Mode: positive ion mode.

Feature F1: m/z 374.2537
60.0807 [100] [C3H10N+] / 61.0060 [15] / 88.1120 [22] [C5H14N+] / 102.1276 [55] [C6H16N+]
118.1223 [37] [C6H16NO+] / 214.7867 [17] / 330.7815 [15]
What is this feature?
Ion formula probably C19H36NO6+. A better scan would help confirm this. The spectrum may be mixed. Retention time: 0.7 min. CE 30.
Ranked candidates for C19H35NO6 [M+H]+: Dodecanedioylcarnitine, C[N+](C)(C)C(CCC(=O)[O-])OC(=O)CCCCCCCCCCC(=O)O (0.11); not listed (0.89)

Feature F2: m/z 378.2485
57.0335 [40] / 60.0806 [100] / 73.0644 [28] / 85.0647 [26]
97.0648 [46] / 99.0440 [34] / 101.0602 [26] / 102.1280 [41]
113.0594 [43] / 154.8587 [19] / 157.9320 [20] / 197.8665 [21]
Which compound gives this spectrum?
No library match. No confident formula. Low-mass fragments fit 113.0594 C6H9O2+, 102.1280 C6H16N+, 99.0440 C5H7O2+, 97.0648 C6H9O+, 85.0647 C5H9O+, 73.0644 C4H9O+, 60.0806 C3H10N+, 57.0335 C3H5O+. The spectrum may be mixed. Retention time: 0.7 min. CE 30.

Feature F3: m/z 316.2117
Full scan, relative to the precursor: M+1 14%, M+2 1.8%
58.0651 [4] [C3H8N+] / 60.0808 [7] [C3H10N+] / 62.0600 [5] [C2H8NO+] / 81.0696 [2]
102.0911 [76] [C5H12NO+] / 102.1275 [5] [C6H16N+] / 103.1311 [2] / 115.0390 [3]
123.1166 [26] [C9H15+] / 128.1069 [4] [C7H14NO+] / 133.0493 [2] / 140.1431 [9] [C9H18N+]
159.0654 [4] [C7H11O4+] / 176.0917 [13] [C7H14NO4+] / 184.1698 [3] / 202.1071 [2]
216.1229 [28] [C10H18NO4+] / 316.2116 [100] [precursor]
Which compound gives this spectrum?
[M+H]+ of C16H29NO5; a weak lead is COC(=O)CCC(=O)OCCN1C(C)(C)CC(O)CC1(C)C or something close to it. Retention time: 0.7 min. CE 30.
Ranked candidates for C16H29NO5 [M+H]+: COC(=O)CCC(=O)OCCN1C(C)(C)CC(O)CC1(C)C (0.33); C=C(CC(=O)OC)OOCCN1C(C)(C)CC(O)CC1(C)C (0.13); CC1(C)CC(O)CC(C)(C)N1CCOC(=O)CCCC(=O)O (in silico) (0.04); not listed (0.50)

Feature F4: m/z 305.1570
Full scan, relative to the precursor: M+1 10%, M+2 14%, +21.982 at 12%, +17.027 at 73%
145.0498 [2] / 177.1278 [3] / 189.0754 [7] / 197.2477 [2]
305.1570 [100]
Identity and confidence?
Composition C12H26NaO7+; not identified further. Another ion of the same compound would help confirm this. Retention time: 0.7 min. CE 30.

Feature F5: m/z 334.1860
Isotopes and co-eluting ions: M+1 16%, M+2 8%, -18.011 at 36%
59.0491 [25] [C3H7O+] / 69.0700 [33] [C5H9+] / 94.0270 [24] / 95.0851 [29] [C7H11+]
97.0649 [100] [C6H9O+] / 99.0440 [53] [C5H7O2+] / 101.0596 [78] [C5H9O2+] / 109.0650 [43] [C7H9O+]
111.0449 [24] / 111.0803 [25] [C7H11O+] / 113.0596 [82] [C6H9O2+] / 115.0755 [49] [C6H11O2+]
123.0807 [38] [C8H11O+] / 131.0698 [62] [C6H11O3+] / 149.0600 [29] [C9H9O2+] / 169.0872 [34]
226.0846 [23]
Identity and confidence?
Ion C15H28NO7+, likely [M+NH4]+ of C15H24O7; structure open. Retention time: 0.7 min. CE 30.

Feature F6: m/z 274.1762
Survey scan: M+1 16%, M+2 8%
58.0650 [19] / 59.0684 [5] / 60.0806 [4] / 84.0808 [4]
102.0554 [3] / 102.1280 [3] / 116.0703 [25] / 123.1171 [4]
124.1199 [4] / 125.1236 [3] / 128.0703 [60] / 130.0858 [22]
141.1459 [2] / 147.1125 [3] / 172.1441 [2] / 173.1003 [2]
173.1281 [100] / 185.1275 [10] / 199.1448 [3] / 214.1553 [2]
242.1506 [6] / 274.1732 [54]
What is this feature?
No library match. Candidate ion formulas, none certain: C12H24N3O4+ (score 0.66, explains 70%). If right, neutral C12H23N3O4, [M+H]+. Under C12H24N3O4+: peaks explained: 185.1275 C9H17N2O2+, 173.1281 C8H17N2O2+, 130.0858 C6H12NO2+, 128.0703 C6H10NO2+, 123.1171 C9H15+, 116.0703 C5H10NO2+, 84.0808 C5H10N+, 58.0650 C3H8N+. Retention time: 0.7 min. CE 30.

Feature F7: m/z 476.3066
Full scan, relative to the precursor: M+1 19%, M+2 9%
60.0807 [15] / 69.8980 [3] / 89.0595 [42] [C4H9O2+] / 90.0631 [10]
102.0912 [7] / 102.1275 [100] / 119.0854 [10] [C9H11+] / 120.0885 [6]
133.0858 [31] [C6H13O3+] / 134.0891 [8] / 177.1124 [8] [C8H17O4+] / 178.1158 [6]
275.1553 [4] / 441.3333 [40]
Annotation?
Ion formula probably C20H46NO11+. Retention time: 0.7 min. CE 30.

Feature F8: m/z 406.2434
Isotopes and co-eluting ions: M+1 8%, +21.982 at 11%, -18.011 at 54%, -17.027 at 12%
73.0104 [53] / 88.1122 [100] / 96.0126 [47] / 123.0810 [57] [C8H11O+]
124.1242 [49] / 276.0171 [45]
Identity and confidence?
Ion formula probably C19H36NO8+. A better scan would help confirm this. Retention time: 0.7 min. CE 30.

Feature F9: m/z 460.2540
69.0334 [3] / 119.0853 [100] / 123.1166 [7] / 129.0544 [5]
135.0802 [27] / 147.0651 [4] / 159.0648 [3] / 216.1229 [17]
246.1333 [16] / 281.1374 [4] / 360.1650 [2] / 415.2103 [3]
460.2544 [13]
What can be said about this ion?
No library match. Candidate ion formulas, none certain: C22H38NO9+ (score 0.89, explains 94%). If right, neutral C22H34O9, [M+NH4]+. Under C22H38NO9+: main product ions: 246.1333 C11H20NO5+, 216.1229 C10H18NO4+, 135.0802 C9H11O+, 129.0544 C6H9O3+, 123.1166 C9H15+, 119.0853 C9H11+. The spectrum may be mixed. Retention time: 0.7 min. CE 30.

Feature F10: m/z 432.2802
69.0334 [4] [C4H5O+] / 89.0596 [17] [C4H9O2+ from *CCOCCO] / 90.0631 [5] / 107.0853 [3]
111.0441 [2] / 119.0853 [100] [C9H11+] / 120.0886 [53] / 129.0541 [7] [C6H9O3+]
130.0579 [2] / 133.0858 [14] [C6H13O3+ from *CCOCCOCCO] / 134.0891 [5] / 135.0803 [43] [C9H11O+]
136.0836 [26] / 147.0654 [5] [C6H11O4+] / 177.1117 [3] / 178.1158 [2]
281.1385 [2] / 282.1402 [3] / 416.2090 [3]
What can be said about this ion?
[M+NH4]+ of C18H38O10, probably Nonaethylene glycol, OCCOCCOCCOCCOCCOCCOCCOCCOCCO. Class: Organooxygen compounds. A better scan would help confirm this. The spectrum may be mixed. Retention time: 0.7 min. CE 30.
Ranked candidates for C18H38O10 [M+NH4]+: Nonaethylene glycol, OCCOCCOCCOCCOCCOCCOCCOCCOCCO (0.85); not listed (0.15)

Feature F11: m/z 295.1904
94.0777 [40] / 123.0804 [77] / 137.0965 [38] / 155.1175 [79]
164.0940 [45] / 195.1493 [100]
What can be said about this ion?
Composition C17H27O4+; not identified further. A better scan would help confirm this. The spectrum may be mixed. Retention time: 0.6 min. CE 30.

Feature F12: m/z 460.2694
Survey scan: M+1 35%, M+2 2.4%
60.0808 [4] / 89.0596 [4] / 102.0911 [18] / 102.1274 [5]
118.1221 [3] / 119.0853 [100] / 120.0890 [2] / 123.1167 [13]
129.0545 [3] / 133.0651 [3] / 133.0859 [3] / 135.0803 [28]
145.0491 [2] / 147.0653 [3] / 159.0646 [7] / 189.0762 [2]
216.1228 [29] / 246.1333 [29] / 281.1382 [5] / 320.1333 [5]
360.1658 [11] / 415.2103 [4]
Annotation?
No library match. Candidate ion formulas, none certain: C26H38NO6+ (score 0.87, explains 89%). Under C26H38NO6+: assigned ions: 415.2103 C24H31O6+, 281.1382 C15H21O5+, 246.1333 C11H20NO5+, 216.1228 C10H18NO4+, 159.0646 C7H11O4+, 135.0803 C9H11O+, 123.1167 C9H15+, 119.0853 C9H11+, 102.1274 C6H16N+, 102.0911 C5H12NO+, 60.0808 C3H10N+. Retention time: 0.7 min. CE 30.

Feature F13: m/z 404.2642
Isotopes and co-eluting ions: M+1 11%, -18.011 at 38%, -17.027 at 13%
88.1119 [73] [C5H14N+] / 97.0649 [73] [C6H9O+] / 98.0750 [32] / 109.0646 [32] [C7H9O+]
113.0596 [100] [C6H9O2+] / 325.3468 [33]
What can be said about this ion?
Ion formula probably C20H38NO7+. A better scan would help confirm this. Retention time: 0.7 min. CE 30.

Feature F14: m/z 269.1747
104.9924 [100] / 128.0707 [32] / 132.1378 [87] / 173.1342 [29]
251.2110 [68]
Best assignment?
Ion formula probably C15H25O4+. A better scan would help confirm this. The spectrum may be mixed. Retention time: 0.7 min. CE 30.

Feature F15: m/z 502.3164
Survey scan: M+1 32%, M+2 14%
60.0808 [4] / 87.0916 [8] / 88.1119 [100] / 102.1277 [6]
119.0860 [3] / 129.0546 [9] [C6H9O3+] / 133.0853 [3] / 155.9821 [2]
272.1864 [8] / 273.1893 [6]
Annotation?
Ion formula probably C29H44NO6+. This spectrum alone may not be enough to confirm it. Retention time: 0.7 min. CE 30.

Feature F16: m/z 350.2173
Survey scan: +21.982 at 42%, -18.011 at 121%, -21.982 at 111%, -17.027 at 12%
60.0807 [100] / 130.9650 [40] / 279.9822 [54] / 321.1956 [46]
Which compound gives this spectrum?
Ion formula probably C16H32NO7+. A better scan would help confirm this. Retention time: 0.7 min. CE 30.

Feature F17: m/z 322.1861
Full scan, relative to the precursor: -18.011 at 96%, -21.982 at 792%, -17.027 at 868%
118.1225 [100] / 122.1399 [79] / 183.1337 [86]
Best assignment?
Ion formula probably C14H28NO7+. A better scan would help confirm this. Retention time: 0.7 min. CE 30.

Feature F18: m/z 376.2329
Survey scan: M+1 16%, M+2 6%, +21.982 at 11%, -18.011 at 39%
57.0790 [31] / 88.1119 [100] [C5H14N+] / 97.0647 [66] [C6H9O+] / 99.0439 [97] [C5H7O2+]
101.0598 [41] [C5H9O2+] / 113.0596 [80] [C6H9O2+] / 137.0964 [47] [C9H13O+] / 165.0136 [33]
198.1238 [49] / 243.0875 [67] / 319.1026 [43]
Which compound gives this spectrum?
Ion formula probably C18H34NO7+. A better scan would help confirm this. Retention time: 0.7 min. CE 30.

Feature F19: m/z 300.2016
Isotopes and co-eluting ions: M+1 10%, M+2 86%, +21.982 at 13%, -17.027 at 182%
58.0650 [14] / 60.0808 [16] / 88.1119 [39] / 89.0595 [15] [C4H9O2+]
102.0912 [13] / 102.1274 [100] / 134.0905 [9] / 145.0489 [12] [C6H9O4+]
155.1184 [11] / 198.1236 [44] / 202.1082 [10] / 214.1542 [27]
284.1767 [14]
Best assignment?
Composition C12H30NO7+; not identified further. Class: Organooxygen compounds. A better scan would help confirm this. Retention time: 0.7 min. CE 30.

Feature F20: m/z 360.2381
60.0808 [15] [C3H10N+] / 83.0852 [4] [C6H11+] / 88.1123 [6] [C5H14N+] / 99.0442 [7] [C5H7O2+]
102.0911 [33] [C5H12NO+] / 102.1275 [7] [C6H16N+] / 118.1226 [4] [C6H16NO+] / 123.1170 [8] [C9H15+]
159.0653 [15] [C7H11O4+] / 220.1186 [15] / 260.1475 [34] / 360.2386 [100] [precursor]
Identity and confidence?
Composition C18H34NO6+; not identified further. The spectrum may be mixed. Retention time: 0.7 min. CE 30.

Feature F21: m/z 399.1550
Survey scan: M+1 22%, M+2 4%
60.0806 [37] [C3H10N+] / 88.1118 [10] [C5H14N+] / 102.1271 [55] / 118.0654 [13] [C8H8N+]
118.1227 [20] / 119.0686 [7] / 120.0441 [100] [C7H6NO+] / 121.0479 [61]
138.0546 [15] [C7H8NO2+] / 198.1233 [10] / 227.0889 [9] / 228.1952 [10]
Best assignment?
[M+H]+ of C21H22N2O6; best candidate, uncertain: Nc1ccccc1C(=O)OCC1OC(n2ccc3ccccc32)C(O)C(O)C1O. A better scan would help confirm this. Retention time: 0.7 min. CE 30.
Ranked candidates for C21H22N2O6 [M+H]+: Nc1ccccc1C(=O)OCC1OC(n2ccc3ccccc32)C(O)C(O)C1O (0.60); not listed (0.40)

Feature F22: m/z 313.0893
60.0807 [31] / 155.0313 [22] [C5H8NaO4+] / 159.0646 [21] [C7H11O4+] / 178.0539 [13]
181.0463 [24] [C7H10NaO4+] / 213.0987 [23] / 313.0882 [100] [precursor]
Annotation?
Ion C12H18NaO8+, likely [M+Na]+ of C12H18O8; structure open. The spectrum may be mixed. Retention time: 0.7 min. CE 30.
Ranked candidates for C12H18O8 [M+Na]+: COC(=O)CCC(=O)OCCOC(=O)CCC(=O)OC (0.07); 2-(2-acetyloxypropanoyloxy)ethyl 2-acetyloxypropanoate, CC(=O)OC(C)C(=O)OCCOC(=O)C(C)OC(C)=O (0.06); 5-[2-(4-carboxybutanoyloxy)ethoxy]-5-oxopentanoic acid, O=C(O)CCCC(=O)OCCOC(=O)CCCC(=O)O (0.04); not listed (0.83)

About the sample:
Organism or sample type: Caenorhabditis elegans
Mass spectrometer: Thermo Orbitrap ID-X Tribrid
Method: positive mode lipidomics, C18
Time: day 1 adult
Material: whole worms (day 1 adults)
Genotype: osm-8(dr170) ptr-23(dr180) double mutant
Medium: NGM plates with OP50, 51 mM NaCl
Sample: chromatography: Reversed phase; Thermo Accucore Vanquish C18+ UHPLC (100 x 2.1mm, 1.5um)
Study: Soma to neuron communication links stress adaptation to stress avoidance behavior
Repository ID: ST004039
